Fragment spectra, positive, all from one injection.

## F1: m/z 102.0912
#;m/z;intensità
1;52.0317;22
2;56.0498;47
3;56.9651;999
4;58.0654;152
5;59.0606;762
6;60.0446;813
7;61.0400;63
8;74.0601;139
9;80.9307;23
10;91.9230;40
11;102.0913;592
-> Composition C5H12NO+; not identified further. Retention 912 s.

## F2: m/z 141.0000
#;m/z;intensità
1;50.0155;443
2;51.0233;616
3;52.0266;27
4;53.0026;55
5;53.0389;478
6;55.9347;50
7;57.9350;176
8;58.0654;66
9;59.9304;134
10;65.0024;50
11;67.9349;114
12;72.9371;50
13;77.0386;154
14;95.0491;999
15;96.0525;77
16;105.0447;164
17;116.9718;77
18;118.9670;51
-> Composition C6H5O2S+; not identified further. Class: Benzene and substituted derivatives. Retention 913 s.
Peak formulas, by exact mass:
- 50.0155 C4H2+•
- 51.0233 C4H3+ (loss of C2H2O2S)
- 53.0026 C3HO+ (loss of C3H4OS)
- 53.0389 C4H5+ (loss of C2O2S)
- 65.0024 C4HO+ (loss of C2H4OS)
- 77.0386 C6H5+ (loss of O2S)

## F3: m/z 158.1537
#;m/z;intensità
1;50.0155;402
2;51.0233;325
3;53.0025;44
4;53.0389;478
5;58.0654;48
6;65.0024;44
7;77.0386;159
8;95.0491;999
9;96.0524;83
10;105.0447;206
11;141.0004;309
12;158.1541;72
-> No annotation. Retention 914 s.

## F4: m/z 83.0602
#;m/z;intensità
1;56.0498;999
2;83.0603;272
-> [M+H]+ of C4H6N2; best candidate, uncertain: Fomepizole, Cc1cn[nH]c1. Retention 914 s.
Peak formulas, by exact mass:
- 56.0498 C3H6N+ (loss of HCN)
- 83.0603 precursor
Structure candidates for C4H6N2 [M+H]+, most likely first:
- 66% Fomepizole, Cc1cn[nH]c1
- 9% 4-methylimidazole, Cc1cnc[nH]1
- 25% none of these

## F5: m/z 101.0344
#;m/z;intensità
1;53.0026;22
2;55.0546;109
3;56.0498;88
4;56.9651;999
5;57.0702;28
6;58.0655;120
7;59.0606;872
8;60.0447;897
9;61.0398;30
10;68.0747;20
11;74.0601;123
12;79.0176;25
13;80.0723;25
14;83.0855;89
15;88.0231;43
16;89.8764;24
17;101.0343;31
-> Best ion formula, uncertain: C3H5N2O2+. Some main peaks are unassigned, so the spectrum may be mixed. Retention 914 s.

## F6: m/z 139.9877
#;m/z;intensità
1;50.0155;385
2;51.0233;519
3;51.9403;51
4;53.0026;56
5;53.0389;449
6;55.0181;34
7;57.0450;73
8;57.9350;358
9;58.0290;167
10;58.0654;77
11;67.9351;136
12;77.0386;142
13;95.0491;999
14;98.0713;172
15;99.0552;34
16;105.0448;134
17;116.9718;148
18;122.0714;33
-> Unknown. Retention 915 s.

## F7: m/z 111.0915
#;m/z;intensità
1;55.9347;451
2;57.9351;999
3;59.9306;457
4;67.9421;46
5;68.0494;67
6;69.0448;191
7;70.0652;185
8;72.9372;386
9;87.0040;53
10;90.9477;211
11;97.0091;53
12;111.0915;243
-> Likely inorganic or metal-containing ion. Retention 917 s.

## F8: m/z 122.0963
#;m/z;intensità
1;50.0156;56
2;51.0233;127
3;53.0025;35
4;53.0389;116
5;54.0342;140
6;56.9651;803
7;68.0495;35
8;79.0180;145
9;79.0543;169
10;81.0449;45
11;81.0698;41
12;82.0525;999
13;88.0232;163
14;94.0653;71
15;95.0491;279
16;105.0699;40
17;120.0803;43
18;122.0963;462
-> C8H12N+; most likely C8H11N as [M+H]+. No structure assigned. Some main peaks are unassigned, so the spectrum may be mixed. Retention 917 s.

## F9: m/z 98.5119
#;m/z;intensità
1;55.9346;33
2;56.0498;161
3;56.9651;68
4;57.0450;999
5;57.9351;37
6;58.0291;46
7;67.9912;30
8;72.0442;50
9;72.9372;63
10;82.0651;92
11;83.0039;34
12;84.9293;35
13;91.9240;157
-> No confident match or formula. Retention 917 s.

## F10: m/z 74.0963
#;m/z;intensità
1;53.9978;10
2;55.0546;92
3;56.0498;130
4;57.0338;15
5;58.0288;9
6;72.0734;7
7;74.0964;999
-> Best ion formula, uncertain: C4H12N+. Retention 920 s.

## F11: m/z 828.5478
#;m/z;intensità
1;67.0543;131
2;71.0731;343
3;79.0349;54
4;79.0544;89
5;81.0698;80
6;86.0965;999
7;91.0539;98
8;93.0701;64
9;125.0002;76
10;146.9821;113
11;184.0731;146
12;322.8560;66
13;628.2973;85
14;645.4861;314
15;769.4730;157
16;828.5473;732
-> C46H80NNaO8P+; most likely C46H80NO8P as [M+Na]+. No structure assigned. Class: Glycerophospholipids. This scan alone may not settle the call. Retention 920 s.
Peak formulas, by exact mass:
- 67.0543 C5H7+
- 79.0544 C6H7+
- 81.0698 C6H9+
- 86.0965 C5H12N+
- 91.0539 C7H7+
- 93.0701 C7H9+
- 146.9821 C2H5NaO4P+
- 828.5473 precursor

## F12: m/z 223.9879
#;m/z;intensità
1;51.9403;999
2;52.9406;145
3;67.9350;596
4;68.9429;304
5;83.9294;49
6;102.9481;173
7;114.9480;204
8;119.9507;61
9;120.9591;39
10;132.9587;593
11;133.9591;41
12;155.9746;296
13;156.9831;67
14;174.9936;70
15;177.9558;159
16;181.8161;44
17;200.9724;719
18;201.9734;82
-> Likely inorganic or metal-containing ion. Retention 920 s.

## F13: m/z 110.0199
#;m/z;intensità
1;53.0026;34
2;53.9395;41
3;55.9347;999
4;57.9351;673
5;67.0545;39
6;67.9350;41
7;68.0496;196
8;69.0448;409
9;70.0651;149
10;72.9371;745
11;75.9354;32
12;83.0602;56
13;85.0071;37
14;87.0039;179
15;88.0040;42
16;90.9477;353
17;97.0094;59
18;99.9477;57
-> Likely inorganic or metal-containing ion. Retention 922 s.

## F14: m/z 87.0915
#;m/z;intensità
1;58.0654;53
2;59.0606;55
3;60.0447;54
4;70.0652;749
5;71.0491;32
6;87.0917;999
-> [M+H]+ of C4H10N2; best candidate, uncertain: Piperazine, C1CNCCN1. This scan alone may not settle the call. Retention 922 s.
Peak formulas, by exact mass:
- 58.0654 C3H8N+ (loss of CH3N)
- 59.0606 C2H7N2+ (loss of C2H4)
- 70.0652 C4H8N+ (loss of NH3)
- 87.0917 precursor
Structure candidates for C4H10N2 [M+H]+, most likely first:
- 64% Piperazine, C1CNCCN1
- 3% pyrrolidin-3-amine, NC1CCNC1
- 33% none of these

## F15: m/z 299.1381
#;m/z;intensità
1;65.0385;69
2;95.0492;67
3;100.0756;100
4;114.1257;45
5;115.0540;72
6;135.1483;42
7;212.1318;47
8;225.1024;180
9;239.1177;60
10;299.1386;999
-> Best ion formula, uncertain: C17H19N2O3+. Retention 923 s.
Peak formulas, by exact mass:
- 65.0385 C5H5+
- 95.0492 C6H7O+
- 100.0756 C5H10NO+
- 115.0540 C9H7+
- 225.1024 C14H13N2O+ (loss of C3H6O2)
- 239.1177 C15H15N2O+ (loss of C2H4O2)
- 299.1386 precursor

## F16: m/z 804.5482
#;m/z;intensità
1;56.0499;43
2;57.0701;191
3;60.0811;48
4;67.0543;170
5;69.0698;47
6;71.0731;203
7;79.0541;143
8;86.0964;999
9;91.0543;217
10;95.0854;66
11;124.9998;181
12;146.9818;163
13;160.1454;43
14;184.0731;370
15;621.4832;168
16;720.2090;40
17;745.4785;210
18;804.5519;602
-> A weak lead: PC 36:4, C44H80NO8P, [M+Na]+. This spectrum alone may not be enough to confirm it. Retention 923 s.
Peak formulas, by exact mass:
- 56.0499 C3H6N+
- 57.0701 C4H9+
- 60.0811 C3H10N+
- 67.0543 C5H7+
- 69.0698 C5H9+
- 79.0541 C6H7+
- 86.0964 C5H12N+
- 91.0543 C7H7+
- 95.0854 C7H11+
- 146.9818 C2H5NaO4P+
- 745.4785 C41H71NaO8P+ (loss of C3H9N)
- 804.5519 precursor

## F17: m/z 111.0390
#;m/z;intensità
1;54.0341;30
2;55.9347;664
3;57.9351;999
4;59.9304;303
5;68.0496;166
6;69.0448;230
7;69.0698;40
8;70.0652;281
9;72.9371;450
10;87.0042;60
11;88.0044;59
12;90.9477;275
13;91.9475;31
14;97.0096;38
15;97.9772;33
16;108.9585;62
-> Likely inorganic or metal-containing ion. Retention 924 s.

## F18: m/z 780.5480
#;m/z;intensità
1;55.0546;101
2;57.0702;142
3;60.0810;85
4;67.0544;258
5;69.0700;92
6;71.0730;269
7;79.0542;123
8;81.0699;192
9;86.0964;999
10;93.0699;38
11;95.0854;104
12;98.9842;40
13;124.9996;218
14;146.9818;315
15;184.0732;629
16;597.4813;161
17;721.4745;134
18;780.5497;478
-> A weak lead: PC 36:5, C44H78NO8P, [M+H]+. Retention 925 s.
Peak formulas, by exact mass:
- 55.0546 C4H7+
- 57.0702 C4H9+
- 60.0810 C3H10N+
- 67.0544 C5H7+
- 69.0700 C5H9+
- 79.0542 C6H7+
- 81.0699 C6H9+
- 86.0964 C5H12N+
- 95.0854 C7H11+
- 98.9842 H4O4P+
- 124.9996 C2H6O4P+
- 184.0732 C5H15NO4P+
- 780.5497 precursor

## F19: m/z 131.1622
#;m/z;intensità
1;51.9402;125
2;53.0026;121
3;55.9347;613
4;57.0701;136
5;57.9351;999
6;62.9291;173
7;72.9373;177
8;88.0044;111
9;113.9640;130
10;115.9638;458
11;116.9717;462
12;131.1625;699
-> Likely inorganic or metal-containing ion. Retention 925 s.

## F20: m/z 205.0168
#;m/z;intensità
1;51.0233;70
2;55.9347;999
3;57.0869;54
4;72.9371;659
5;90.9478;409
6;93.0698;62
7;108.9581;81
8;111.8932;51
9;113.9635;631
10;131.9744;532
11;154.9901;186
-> Likely inorganic or metal-containing ion. Retention 925 s.

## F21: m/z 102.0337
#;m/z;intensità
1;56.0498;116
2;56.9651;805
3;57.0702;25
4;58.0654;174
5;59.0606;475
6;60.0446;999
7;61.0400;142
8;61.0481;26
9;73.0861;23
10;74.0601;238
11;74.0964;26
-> No annotation. Retention 926 s.

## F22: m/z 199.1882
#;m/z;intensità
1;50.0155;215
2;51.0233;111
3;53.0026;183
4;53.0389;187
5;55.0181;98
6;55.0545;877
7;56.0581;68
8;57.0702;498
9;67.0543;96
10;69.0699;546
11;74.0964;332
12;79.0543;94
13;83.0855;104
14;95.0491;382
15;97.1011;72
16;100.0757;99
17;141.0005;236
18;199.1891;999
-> C12H24NO+; most likely C12H23NO as [M+H]+. No structure assigned. What was isolated is the M+1 isotope of that ion. Retention 926 s.

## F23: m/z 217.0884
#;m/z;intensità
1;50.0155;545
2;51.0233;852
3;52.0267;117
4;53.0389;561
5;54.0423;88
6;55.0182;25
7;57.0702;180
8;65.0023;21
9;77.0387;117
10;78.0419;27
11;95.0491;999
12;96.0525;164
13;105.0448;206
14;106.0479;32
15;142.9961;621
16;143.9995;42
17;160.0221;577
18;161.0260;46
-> Low-mass fragments fit 95.0491 C6H7O+, 57.0702 C4H9+, 53.0389 C4H5+, 51.0233 C4H3+. Retention 927 s.

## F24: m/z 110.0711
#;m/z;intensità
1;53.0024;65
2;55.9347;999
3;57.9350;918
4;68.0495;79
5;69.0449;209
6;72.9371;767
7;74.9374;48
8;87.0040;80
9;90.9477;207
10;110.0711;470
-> Likely inorganic or metal-containing ion. This scan alone may not settle the call. Retention 928 s.

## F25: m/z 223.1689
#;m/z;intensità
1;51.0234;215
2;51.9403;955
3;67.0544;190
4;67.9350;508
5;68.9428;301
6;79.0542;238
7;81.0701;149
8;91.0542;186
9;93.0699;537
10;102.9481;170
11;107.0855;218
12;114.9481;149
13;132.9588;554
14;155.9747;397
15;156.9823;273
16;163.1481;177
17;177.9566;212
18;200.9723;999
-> C14H23O2+; most likely C14H22O2 as [M+H]+. No structure assigned. Some main peaks are unassigned, so the spectrum may be mixed. Retention 928 s.

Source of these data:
Organism or sample type: Homo sapiens
MS platform: Q Exactive
Clinical group: first episode psychosis
Material: plasma
Study: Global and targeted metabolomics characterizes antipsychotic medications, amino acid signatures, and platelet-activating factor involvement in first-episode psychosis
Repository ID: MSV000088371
